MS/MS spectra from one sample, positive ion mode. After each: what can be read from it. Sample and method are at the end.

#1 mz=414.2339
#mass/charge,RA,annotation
87.0442,24,
117.0547,1000,C5H9O3+
131.0704,129,C6H11O3+
161.0811,109,C7H13O4+
315.1645,22,
319.1229,22,
333.1384,28,
333.1754,26,
351.1502,27,
361.1719,39,
379.1448,41,
379.1832,48,
397.1575,26,
ID: [M+NH4]+ of C17H32O10; a weak lead is COC(=O)CCOCCOCCOCCOCCOCCOCC(=O)OC or something close to it. Likely class: Carboxylic acids and derivatives. Observed at 330 s.
Possible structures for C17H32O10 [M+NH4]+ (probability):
- 0.26 COC(=O)CCOCCOCCOCCOCCOCCOCC(=O)OC
- 0.05 COC(=O)CCOCCOCCOCCOCCOCCOCCC(=O)O
- 0.69 none of these

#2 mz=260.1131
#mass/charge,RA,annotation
94.0652,93,C6H8N+
100.0757,79,C5H10NO+
100.1122,1000,C6H14N+
101.1155,838,
111.0442,143,C6H7O2+
124.0758,86,C7H10NO+
125.0596,82,C7H9O2+
128.0706,78,C6H10NO2+
136.0754,101,C8H10NO+
152.0707,345,C8H10NO2+
154.0863,188,C8H12NO2+
156.0653,127,C7H10NO3+
160.0970,152,C7H14NO3+
164.0703,88,C9H10NO2+ (loss of C2H8O4)
174.0760,242,C7H12NO4+ (loss of C4H6O2)
182.0814,257,C9H12NO3+ (loss of C2H6O3)
186.0764,128,C8H12NO4+ (loss of C3H6O2)
200.0917,178,C9H14NO4+ (loss of C2H4O2)
210.0763,89,C10H12NO4+ (loss of CH6O2)
210.1685,460,
211.1521,103,
214.1071,569,C10H16NO4+ (loss of CH2O2)
224.0914,246,C11H14NO4+ (loss of 2 H2O)
225.0750,78,C11H13O5+ (loss of H2O + NH3)
225.1120,91,
228.1785,125,
242.1008,152,
260.1112,952,C11H18NO6+ (precursor)
ID: Likely formula C11H17NO6 ([M+H]+, ion C11H18NO6+). Likely class: Carboxylic acids and derivatives. This scan alone may not settle the call. Observed at 70 s.

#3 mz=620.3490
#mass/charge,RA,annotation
87.0443,53,C4H7O2+
89.0599,194,C4H9O2+
117.0547,1000,C5H9O3+
133.0860,138,C6H13O3+
161.0810,102,C7H13O4+
177.1128,27,
620.3506,44,C26H54NO15+ (precursor)
ID: Tentatively COC(=O)COCCOCCOCCOCCOCCOCCOCCOCCOCCOCCOCC(=O)OC (C26H50O15, [M+NH4]+). Likely class: Carboxylic acids and derivatives. Observed at 345 s.
Possible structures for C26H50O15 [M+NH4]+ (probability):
- 0.60 COC(=O)COCCOCCOCCOCCOCCOCCOCCOCCOCCOCCOCC(=O)OC
- 0.04 O=C(O)CCOCCOCCOCCOCCOCCOCCOCCOCCOCCOCCOCCC(=O)O
- 0.36 none of these

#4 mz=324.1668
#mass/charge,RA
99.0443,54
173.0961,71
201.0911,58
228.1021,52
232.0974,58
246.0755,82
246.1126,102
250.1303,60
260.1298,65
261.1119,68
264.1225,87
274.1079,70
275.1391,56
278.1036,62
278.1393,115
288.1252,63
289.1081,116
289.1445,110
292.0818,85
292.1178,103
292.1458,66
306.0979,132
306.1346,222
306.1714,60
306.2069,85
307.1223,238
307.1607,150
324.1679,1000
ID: Likely calcium adduct ion: CaC16H30NOS+. Observed at 251 s.

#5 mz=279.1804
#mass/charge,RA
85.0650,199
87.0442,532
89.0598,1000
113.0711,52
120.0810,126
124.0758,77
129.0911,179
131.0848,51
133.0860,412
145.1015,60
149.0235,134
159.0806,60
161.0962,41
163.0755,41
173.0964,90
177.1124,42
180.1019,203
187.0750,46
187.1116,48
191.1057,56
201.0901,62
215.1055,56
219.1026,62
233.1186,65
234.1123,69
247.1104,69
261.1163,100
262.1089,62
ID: Tentative formulas, best first: C13H27O6+ (score 0.53, explains 51%). If right, neutral C13H26O6, [M+H]+. Under C13H27O6+: main product ions: 177.1124 C8H17O4+, 163.0755 C10H11O2+, 161.0962 C11H13O+, 145.1015 C11H13+, 133.0860 C6H13O3+, 131.0848 C10H11+, 129.0911 C7H13O2+, 89.0598 C4H9O2+, 87.0442 C4H7O2+, 85.0650 C5H9O+. Observed at 262 s.

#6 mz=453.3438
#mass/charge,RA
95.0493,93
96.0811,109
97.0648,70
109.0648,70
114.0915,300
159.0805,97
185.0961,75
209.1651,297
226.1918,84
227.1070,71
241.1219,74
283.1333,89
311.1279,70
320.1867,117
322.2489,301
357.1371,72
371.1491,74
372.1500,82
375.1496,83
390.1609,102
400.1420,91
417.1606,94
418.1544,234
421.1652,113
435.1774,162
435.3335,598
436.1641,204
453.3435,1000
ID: Mass differences fit H2O to 435.3335. Tentative formulas, best first: C24H45N4O4+ (score 0.81, explains 51%). If right, neutral C24H44N4O4, [M+H]+. Under C24H45N4O4+: fragments: 435.3335 C24H43N4O3+, 322.2489 C18H32N3O2+, 241.1219 C16H17O2+, 227.1070 C15H15O2+, 226.1918 C12H24N3O+, 209.1651 C12H21N2O+, 185.0961 C13H13O+, 159.0805 C11H11O+, 114.0915 C6H12NO+, 109.0648 C7H9O+, 97.0648 C6H9O+, 96.0811 C6H10N+, 95.0493 C6H7O+. Observed at 258 s.

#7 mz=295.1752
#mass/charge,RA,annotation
85.0286,116,C4H5O2+
87.0442,628,C4H7O2+
89.0598,278,C4H9O2+
99.0442,111,C5H7O2+
101.0598,297,C5H9O2+
103.0391,1000,C4H7O3+
103.0753,55,C5H11O2+
113.0598,188,C6H9O2+
117.0547,559,C5H9O3+
129.0547,429,C6H9O3+
131.0704,166,C6H11O3+
133.0860,73,C6H13O3+
147.0652,148,C6H11O4+
161.0810,169,C7H13O4+
161.0960,55,C11H13O+
180.1022,59,
189.0905,64,
203.1062,55,
217.0862,49,
231.0994,53,
249.1097,53,
249.1610,66,
250.1441,49,
263.1023,124,
277.0811,97,
277.1163,157,
277.1494,61,
278.1386,92,
ID: Tentative composition C13H27O7+. Observed at 256 s.

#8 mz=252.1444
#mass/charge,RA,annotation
85.0286,89,C4H5O2+
97.0285,168,C5H5O2+
104.1071,1000,C5H14NO+
111.0443,167,C6H7O2+
113.0233,106,C5H5O3+
114.0550,107,C5H8NO2+
124.0756,87,C7H10NO+
125.0233,84,C6H5O3+
126.0552,80,C6H8NO2+
127.0392,457,C6H7O3+
132.0655,89,C5H10NO3+
132.1021,202,C6H14NO2+
139.0392,217,C7H7O3+
142.0502,113,
156.0656,79,C7H10NO3+ (loss of C3H12O3)
157.0496,83,C7H9O4+ (loss of C3H13NO2)
171.0845,153,
181.0857,105,C10H13O3+ (loss of H9NO3)
185.0453,97,
189.0952,124,
192.1015,137,
199.0603,198,
206.1167,123,
217.0705,140,
234.0772,131,
234.0953,99,
234.1146,287,
235.1081,75,
ID: Likely formula C10H22NO6 ([M]+, ion C10H22NO6+). This scan alone may not settle the call. Observed at 48 s.
Possible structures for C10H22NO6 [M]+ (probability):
- 0.14 C[N+](C)(C)CCOC(=O)C(O)C(O)C(O)CO (in silico)
- 0.86 none of these

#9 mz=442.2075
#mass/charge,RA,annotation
143.1068,310,C8H15O2+
216.1961,282,C12H26NO2+
241.1230,281,C16H17O2+
269.1179,310,
273.1127,295,
283.1335,309,C18H19O3+
287.1283,325,
301.1076,303,
301.1441,455,C18H21O4+
311.1281,354,C19H19O4+
315.1231,351,C18H19O5+
315.1597,383,C19H23O4+
329.1391,567,C19H21O5+
343.1550,562,C20H23O5+ (loss of CH9NO4)
347.1125,329,C18H19O7+ (loss of C3H13NO2)
347.1499,470,C19H23O6+ (loss of C2H9NO3)
357.1343,339,C20H21O6+ (loss of CH11NO3)
361.1279,433,C19H21O7+ (loss of C2H11NO2)
361.1657,632,C20H25O6+ (loss of CH7NO3)
371.1500,336,C21H23O6+ (loss of H9NO3)
375.1454,381,
379.1386,412,C19H23O8+ (loss of C2H9NO)
379.1774,328,
389.1606,850,C21H25O7+ (loss of 2 H2O + NH3)
393.1556,317,C20H25O8+ (loss of CH7NO)
407.1321,648,
407.1717,1000,
425.1899,489,
ID: Ion formula C21H32NO9+; adduct and structure open. Observed at 324 s.

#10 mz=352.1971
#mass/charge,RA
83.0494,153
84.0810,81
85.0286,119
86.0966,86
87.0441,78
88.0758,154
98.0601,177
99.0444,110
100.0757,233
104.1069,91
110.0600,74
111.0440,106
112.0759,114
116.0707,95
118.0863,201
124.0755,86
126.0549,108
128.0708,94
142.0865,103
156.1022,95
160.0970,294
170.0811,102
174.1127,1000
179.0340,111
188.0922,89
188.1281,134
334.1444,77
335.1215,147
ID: Tentative formulas, best first: C15H30NO8+ (score 0.80, explains 95%). Under C15H30NO8+: assigned ions: 188.1281 C9H18NO3+, 188.0922 C8H14NO4+, 179.0340 C9H7O4+, 174.1127 C8H16NO3+, 170.0811 C8H12NO3+, 160.0970 C7H14NO3+, 156.1022 C8H14NO2+, 111.0440 C6H7O2+, 99.0444 C5H7O2+, 87.0441 C4H7O2+, 85.0286 C4H5O2+, 83.0494 C5H7O+. Observed at 57 s.

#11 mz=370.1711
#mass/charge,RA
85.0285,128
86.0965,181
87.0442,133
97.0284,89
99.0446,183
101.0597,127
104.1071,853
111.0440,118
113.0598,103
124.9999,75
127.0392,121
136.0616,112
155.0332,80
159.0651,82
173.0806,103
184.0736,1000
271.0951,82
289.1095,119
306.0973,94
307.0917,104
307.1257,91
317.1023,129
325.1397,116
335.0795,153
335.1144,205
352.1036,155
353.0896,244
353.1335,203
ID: Fragments with one fitting formula: 159.0651 C7H11O4+, 136.0616 C5H6N5+, 127.0392 C6H7O3+, 113.0598 C6H9O2+, 111.0440 C6H7O2+, 104.1071 C5H14NO+, 101.0597 C5H9O2+, 97.0284 C5H5O2+, 87.0442 C4H7O2+, 86.0965 C5H12N+, 85.0285 C4H5O2+. Observed at 78 s.

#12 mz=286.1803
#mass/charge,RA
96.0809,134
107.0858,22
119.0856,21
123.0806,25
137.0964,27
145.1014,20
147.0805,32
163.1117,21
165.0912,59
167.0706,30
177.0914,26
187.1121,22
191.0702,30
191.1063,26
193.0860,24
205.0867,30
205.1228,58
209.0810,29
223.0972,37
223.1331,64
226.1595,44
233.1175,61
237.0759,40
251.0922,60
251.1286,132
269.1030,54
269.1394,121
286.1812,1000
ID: Tentative composition C18H24NO2+. Observed at 288 s.

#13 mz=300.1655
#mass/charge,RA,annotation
81.0338,59,C5H5O+
85.0287,231,C4H5O2+
89.0599,1000,C4H9O2+
93.0544,54,C3H9O3+
97.0286,247,C5H5O2+
103.0392,128,C4H7O3+
111.0443,57,C6H7O2+
115.0392,203,C5H7O3+
127.0392,389,C6H7O3+
133.0499,77,C5H9O4+
133.0861,600,C6H13O3+
139.0394,115,C7H7O3+
145.0491,54,C6H9O4+
151.0395,96,C8H7O3+
155.0344,82,C7H7O4+
156.1020,58,C8H14NO2+
157.0499,56,C7H9O4+
169.0502,71,C8H9O4+
177.1127,158,C8H17O4+
199.0603,65,
211.0598,85,
215.0543,55,
229.0712,318,
247.0797,52,
265.0898,169,
282.1259,94,
283.1757,458,
300.1612,110,
ID: Tentative composition C11H26NO8+. The call may need more than this one scan. Observed at 49 s.
Possible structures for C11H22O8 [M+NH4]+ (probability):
- 0.10 COCCOCCOC1OC(CO)C(O)C(O)C1O (in silico)
- 0.90 none of these

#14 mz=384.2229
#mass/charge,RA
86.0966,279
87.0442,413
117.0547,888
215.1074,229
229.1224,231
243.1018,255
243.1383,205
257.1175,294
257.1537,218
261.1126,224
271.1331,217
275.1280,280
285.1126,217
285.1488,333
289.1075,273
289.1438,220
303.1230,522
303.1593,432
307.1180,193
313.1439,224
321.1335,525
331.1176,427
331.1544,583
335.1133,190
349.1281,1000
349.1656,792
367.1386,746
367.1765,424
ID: Tentative composition C16H34NO9+. Some main peaks are unassigned, so the spectrum may be mixed. Observed at 308 s.

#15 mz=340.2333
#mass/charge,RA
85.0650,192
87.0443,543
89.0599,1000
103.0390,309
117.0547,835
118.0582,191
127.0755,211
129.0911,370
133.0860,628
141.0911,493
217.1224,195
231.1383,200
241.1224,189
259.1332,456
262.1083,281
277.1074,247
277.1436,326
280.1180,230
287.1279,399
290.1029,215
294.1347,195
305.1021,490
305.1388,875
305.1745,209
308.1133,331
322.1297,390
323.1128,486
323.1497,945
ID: Ion formula C15H34NO7+; adduct and structure open. This scan alone may not settle the call. Some main peaks are unassigned, so the spectrum may be mixed. Observed at 284 s.

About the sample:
Source given for the study: Ocean Environmental Samples
Instrument: Q Exactive
Run details: method: Q Exactive
Study: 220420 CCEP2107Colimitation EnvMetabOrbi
Keywords: Ocean
Repository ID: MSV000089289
